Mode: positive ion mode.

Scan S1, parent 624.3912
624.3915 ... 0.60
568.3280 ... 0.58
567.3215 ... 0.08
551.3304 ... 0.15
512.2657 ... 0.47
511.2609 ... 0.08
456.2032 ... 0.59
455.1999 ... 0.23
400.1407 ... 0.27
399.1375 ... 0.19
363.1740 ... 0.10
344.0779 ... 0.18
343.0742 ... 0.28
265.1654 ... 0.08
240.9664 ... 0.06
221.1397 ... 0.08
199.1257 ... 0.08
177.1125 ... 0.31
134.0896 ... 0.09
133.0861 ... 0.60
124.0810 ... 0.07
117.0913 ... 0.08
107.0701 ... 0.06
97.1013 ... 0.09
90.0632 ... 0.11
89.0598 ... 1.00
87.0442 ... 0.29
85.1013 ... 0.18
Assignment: Precursor loses C4H8 to 568.3280. Low-mass fragments fit 117.0913 C6H13O2+, 107.0701 C4H11O3+, 97.1013 C7H13+, 89.0598 C4H9O2+, 87.0442 C4H7O2+, 85.1013 C6H13+. Often a marker: 89.0598 (polyethylene glycol unit); isomers are possible. No formula scored well. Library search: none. The spectrum may be mixed. Observed at 393 s. Energy setting: 35.

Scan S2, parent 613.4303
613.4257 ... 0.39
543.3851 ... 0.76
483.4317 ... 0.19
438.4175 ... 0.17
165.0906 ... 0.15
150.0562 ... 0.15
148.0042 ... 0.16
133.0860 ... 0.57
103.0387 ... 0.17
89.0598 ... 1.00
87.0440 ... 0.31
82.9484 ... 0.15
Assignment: Low-mass fragments fit 103.0387 C4H7O3+, 89.0598 C4H9O2+, 87.0440 C4H7O2+. Often a marker: 89.0598 (polyethylene glycol unit); isomers are possible. No formula scored well. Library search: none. Observed at 394 s. Energy setting: 35.

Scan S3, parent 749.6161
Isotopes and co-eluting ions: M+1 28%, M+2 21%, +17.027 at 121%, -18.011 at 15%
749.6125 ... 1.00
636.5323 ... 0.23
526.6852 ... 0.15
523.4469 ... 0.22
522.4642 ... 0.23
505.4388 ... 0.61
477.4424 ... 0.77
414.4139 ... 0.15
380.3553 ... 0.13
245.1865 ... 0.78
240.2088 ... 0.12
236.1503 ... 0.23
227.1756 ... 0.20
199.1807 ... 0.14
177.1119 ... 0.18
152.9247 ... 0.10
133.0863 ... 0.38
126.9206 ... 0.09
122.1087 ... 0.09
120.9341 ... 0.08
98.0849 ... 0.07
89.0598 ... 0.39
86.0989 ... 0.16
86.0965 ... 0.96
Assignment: Low-mass fragments fit 89.0598 C4H9O2+, 86.0965 C5H12N+. Often a marker: 89.0598 (polyethylene glycol unit), 86.0965 (leucine or isoleucine immonium); isomers are possible. No formula scored well. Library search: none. Observed at 394 s. Energy setting: 35.

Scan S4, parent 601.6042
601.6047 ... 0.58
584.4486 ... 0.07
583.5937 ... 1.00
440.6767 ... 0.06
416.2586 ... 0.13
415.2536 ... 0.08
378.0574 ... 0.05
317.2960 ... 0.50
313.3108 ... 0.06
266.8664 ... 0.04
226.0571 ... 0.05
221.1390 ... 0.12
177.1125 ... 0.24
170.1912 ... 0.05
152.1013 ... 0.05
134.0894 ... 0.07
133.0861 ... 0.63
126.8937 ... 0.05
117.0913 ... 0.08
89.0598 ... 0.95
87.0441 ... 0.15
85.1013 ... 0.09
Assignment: Precursor loses H2O to 583.5937. Low-mass fragments fit 117.0913 C6H13O2+, 89.0598 C4H9O2+, 87.0441 C4H7O2+, 85.1013 C6H13+. Often a marker: 89.0598 (polyethylene glycol unit); isomers are possible. No formula scored well. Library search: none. The spectrum may be mixed. Observed at 396 s. Energy setting: 35.

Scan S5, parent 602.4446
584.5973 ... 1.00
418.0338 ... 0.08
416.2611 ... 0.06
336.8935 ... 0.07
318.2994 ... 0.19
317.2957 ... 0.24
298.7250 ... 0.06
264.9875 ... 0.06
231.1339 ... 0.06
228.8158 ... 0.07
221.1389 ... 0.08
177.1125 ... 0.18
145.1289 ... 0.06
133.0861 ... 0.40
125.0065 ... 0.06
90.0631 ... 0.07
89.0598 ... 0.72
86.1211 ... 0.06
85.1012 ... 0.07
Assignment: Low-mass fragments fit 89.0598 C4H9O2+, 85.1012 C6H13+. Often a marker: 89.0598 (polyethylene glycol unit); isomers are possible. No formula scored well. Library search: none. The spectrum may be mixed. Observed at 397 s. Energy setting: 35.

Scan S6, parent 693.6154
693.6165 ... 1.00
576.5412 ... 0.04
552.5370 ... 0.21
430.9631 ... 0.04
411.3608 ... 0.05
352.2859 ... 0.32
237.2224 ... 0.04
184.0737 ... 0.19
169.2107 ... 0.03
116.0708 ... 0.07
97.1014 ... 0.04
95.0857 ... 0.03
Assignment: Low-mass fragments fit 116.0708 C5H10NO2+, 97.1014 C7H13+, 95.0857 C7H11+. No formula scored well. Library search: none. Observed at 397 s. Energy setting: 35.

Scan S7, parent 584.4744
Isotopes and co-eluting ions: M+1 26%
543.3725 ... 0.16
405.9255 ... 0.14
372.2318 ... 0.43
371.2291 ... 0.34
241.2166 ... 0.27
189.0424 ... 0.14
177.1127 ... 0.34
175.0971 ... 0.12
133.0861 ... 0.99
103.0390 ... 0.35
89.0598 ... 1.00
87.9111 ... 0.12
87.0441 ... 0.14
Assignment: Tentatively CCCCCCCCCCCCCCOCCOCCOCCOCCOCCOCCOCCOCCO or a related isomer (C30H62O9, [M+NH4]+). Estimated probability 0.51. Observed at 398 s. Energy setting: 35.
Annotated peaks: 87.0441 C4H7O2+; 89.0598 C4H9O2+; 103.0390 C4H7O3+; 175.0971 C8H15O4+; 177.1127 C8H17O4+; 241.2166 C15H29O2+; 371.2291 C16H35O9+
Ranked candidates for C30H62O9 [M+NH4]+: CCCCCCCCCCCCCCOCCOCCOCCOCCOCCOCCOCCOCCO, p=34%; something else, p=66%

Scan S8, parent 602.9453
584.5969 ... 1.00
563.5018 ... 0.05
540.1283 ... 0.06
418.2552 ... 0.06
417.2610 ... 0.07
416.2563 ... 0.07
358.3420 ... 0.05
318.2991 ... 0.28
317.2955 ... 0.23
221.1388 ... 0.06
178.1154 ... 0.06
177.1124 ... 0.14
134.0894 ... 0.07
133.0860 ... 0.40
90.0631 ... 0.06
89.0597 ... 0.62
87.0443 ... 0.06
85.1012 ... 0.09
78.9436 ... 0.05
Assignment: Low-mass fragments fit 89.0597 C4H9O2+, 87.0443 C4H7O2+, 85.1012 C6H13+. Often a marker: 89.0597 (polyethylene glycol unit); isomers are possible. No formula scored well. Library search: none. The spectrum may be mixed. Observed at 400 s. Energy setting: 35.

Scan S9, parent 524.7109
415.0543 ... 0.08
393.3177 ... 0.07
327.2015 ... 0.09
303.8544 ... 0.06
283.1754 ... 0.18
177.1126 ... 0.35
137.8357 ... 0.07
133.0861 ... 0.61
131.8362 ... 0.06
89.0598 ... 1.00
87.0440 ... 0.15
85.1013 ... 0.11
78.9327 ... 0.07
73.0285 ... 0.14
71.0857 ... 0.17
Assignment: Low-mass fragments fit 89.0598 C4H9O2+, 87.0440 C4H7O2+, 85.1013 C6H13+, 73.0285 C3H5O2+, 71.0857 C5H11+. Often a marker: 89.0598 (polyethylene glycol unit); isomers are possible. No formula scored well. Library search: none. The spectrum may be mixed. Observed at 400 s. Energy setting: 35.

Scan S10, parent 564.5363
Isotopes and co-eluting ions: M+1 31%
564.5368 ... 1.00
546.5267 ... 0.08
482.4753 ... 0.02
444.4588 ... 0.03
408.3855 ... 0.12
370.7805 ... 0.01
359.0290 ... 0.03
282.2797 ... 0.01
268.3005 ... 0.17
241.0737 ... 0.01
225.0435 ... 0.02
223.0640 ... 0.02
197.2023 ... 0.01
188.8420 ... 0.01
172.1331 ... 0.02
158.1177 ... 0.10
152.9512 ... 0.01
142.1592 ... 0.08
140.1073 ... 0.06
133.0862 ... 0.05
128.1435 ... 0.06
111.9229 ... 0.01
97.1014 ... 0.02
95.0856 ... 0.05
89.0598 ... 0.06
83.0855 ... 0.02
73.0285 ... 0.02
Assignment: Ion formula C36H70NO3+; adduct and structure open. A better scan would help confirm this. Estimated probability 0.92. Observed at 401 s. Energy setting: 35.
Annotated peaks: 73.0285 C3H5O2+; 83.0855 C6H11+; 95.0856 C7H11+; 97.1014 C7H13+; 128.1435 C8H18N+; 140.1073 C8H14NO+; 142.1592 C9H20N+; 158.1177 C8H16NO2+; 172.1331 C9H18NO2+; 268.3005 C18H38N+; 282.2797 C18H36NO+; 408.3855 C26H50NO2+; 546.5267 C36H68NO2+; 564.5368 C36H70NO3+ (precursor)

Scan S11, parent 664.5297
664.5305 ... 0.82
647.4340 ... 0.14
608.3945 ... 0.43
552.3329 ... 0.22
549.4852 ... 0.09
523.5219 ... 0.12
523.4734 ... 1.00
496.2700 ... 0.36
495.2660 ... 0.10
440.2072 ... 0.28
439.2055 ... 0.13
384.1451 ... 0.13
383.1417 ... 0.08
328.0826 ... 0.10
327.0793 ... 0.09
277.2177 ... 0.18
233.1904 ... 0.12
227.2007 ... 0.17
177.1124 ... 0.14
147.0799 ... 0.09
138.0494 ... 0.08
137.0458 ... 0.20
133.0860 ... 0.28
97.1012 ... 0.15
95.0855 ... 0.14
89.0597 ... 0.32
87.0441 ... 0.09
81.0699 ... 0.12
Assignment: Low-mass fragments fit 137.0458 C5H5N4O+, 97.1012 C7H13+, 95.0855 C7H11+, 89.0597 C4H9O2+, 87.0441 C4H7O2+, 81.0699 C6H9+. Often a marker: 89.0597 (polyethylene glycol unit); isomers are possible. No formula scored well. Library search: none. The spectrum may be mixed. Observed at 402 s. Energy setting: 35.

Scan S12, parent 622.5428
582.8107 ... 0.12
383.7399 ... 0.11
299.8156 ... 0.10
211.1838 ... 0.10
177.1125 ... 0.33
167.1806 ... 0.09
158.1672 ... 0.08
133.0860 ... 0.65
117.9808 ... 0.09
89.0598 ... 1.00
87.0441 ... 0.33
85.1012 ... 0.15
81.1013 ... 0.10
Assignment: Low-mass fragments fit 89.0598 C4H9O2+, 87.0441 C4H7O2+, 85.1012 C6H13+. Often a marker: 89.0598 (polyethylene glycol unit); isomers are possible. No formula scored well. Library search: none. Observed at 402 s. Energy setting: 35.

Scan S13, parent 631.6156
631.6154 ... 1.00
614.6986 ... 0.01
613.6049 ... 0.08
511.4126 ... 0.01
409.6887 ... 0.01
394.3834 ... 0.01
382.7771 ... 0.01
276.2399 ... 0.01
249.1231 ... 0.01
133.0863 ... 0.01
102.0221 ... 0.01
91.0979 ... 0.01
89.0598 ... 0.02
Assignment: Precursor loses H2O to 613.6049. Low-mass fragments fit 89.0598 C4H9O2+. Often a marker: 89.0598 (polyethylene glycol unit); isomers are possible. No formula scored well. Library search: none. Observed at 403 s. Energy setting: 35.

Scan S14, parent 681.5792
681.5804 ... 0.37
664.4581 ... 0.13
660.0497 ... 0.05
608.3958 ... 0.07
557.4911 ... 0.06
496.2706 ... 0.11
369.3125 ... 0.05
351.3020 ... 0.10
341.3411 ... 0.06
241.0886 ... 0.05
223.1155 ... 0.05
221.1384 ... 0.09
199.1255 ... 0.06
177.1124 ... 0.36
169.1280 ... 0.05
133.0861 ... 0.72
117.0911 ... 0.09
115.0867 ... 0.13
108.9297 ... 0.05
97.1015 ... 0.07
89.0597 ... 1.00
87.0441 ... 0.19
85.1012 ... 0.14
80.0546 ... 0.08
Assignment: Low-mass fragments fit 117.0911 C6H13O2+, 115.0867 C5H11N2O+, 97.1015 C7H13+, 89.0597 C4H9O2+, 87.0441 C4H7O2+, 85.1012 C6H13+. Often a marker: 89.0597 (polyethylene glycol unit); isomers are possible. No formula scored well. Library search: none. The spectrum may be mixed. Observed at 404 s. Energy setting: 35.

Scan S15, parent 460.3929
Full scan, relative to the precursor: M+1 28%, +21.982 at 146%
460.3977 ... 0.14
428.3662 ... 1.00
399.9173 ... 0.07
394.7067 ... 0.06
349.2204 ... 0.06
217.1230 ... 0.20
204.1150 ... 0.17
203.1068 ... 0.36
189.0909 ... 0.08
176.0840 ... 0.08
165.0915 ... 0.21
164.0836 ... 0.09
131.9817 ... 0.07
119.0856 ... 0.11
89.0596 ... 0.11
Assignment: Precursor loses CH4O to 428.3662. Low-mass fragments fit 165.0915 C10H13O2+, 119.0856 C9H11+, 89.0596 C4H9O2+. Formula candidates: C26H55NO3P+ (81% of fragment height). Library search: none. Observed at 405 s. Energy setting: 35.

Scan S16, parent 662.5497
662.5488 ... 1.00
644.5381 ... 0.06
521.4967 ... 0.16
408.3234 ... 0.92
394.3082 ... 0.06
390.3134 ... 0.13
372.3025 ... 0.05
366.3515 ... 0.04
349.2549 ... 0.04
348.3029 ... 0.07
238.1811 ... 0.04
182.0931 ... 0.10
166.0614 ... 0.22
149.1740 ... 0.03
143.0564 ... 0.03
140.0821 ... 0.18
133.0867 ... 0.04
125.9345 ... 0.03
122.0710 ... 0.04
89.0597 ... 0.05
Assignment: Low-mass fragments fit 140.0821 C6H10N3O+, 89.0597 C4H9O2+. No formula scored well. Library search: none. Observed at 406 s. Energy setting: 35.

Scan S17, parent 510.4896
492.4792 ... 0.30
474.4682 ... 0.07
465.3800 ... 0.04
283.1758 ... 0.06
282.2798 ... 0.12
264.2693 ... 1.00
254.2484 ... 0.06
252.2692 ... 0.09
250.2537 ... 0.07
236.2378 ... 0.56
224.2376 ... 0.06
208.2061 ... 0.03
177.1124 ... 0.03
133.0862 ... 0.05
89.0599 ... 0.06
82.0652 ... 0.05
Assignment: Tentatively the lipid Cer 32:1;O2 (C32H63NO3, [M+H]+). Estimated probability 0.56. The spectrum may be mixed. Observed at 407 s. Energy setting: 35.
Annotated peaks: 82.0652 C5H8N+; 224.2376 C15H30N+; 236.2378 C16H30N+; 250.2537 C17H32N+; 252.2692 C17H34N+; 254.2484 C16H32NO+; 264.2693 C18H34N+; 282.2798 C18H36NO+; 474.4682 C32H60NO+; 492.4792 C32H62NO2+

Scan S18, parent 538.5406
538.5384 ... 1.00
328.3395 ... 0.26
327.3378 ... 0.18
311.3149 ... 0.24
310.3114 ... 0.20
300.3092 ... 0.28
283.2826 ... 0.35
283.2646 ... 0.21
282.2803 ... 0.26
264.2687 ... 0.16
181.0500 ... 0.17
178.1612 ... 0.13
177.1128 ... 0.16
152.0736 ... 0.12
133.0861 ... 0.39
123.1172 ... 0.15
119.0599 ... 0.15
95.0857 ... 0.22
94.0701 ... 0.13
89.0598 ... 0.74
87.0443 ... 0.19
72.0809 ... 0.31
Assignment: Ion formula probably C34H69N2O2+. The selected precursor is its M+1 isotope peak. The spectrum may be mixed. Observed at 407 s. Energy setting: 35.

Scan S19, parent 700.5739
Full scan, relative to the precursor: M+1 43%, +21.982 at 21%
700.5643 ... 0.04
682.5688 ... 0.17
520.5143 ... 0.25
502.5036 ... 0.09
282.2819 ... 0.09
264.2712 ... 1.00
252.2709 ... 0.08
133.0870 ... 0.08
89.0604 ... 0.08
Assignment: Ion formula C40H78NO8+; adduct and structure open. A better scan would help confirm this. Observed at 408 s. Energy setting: 35.

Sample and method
Organism: Homo sapiens
Instrument: Obitrap ID-X Tribrid
Study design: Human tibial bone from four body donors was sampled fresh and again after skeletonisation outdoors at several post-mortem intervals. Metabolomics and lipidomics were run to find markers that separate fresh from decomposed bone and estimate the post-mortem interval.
Sample: time: 219 days post-mortem; clinical group: deceased body donor; decomposition stage: Skeletonised; method: reversed-phase C18, positive ESI, lipidomics; material: tibial bone
Data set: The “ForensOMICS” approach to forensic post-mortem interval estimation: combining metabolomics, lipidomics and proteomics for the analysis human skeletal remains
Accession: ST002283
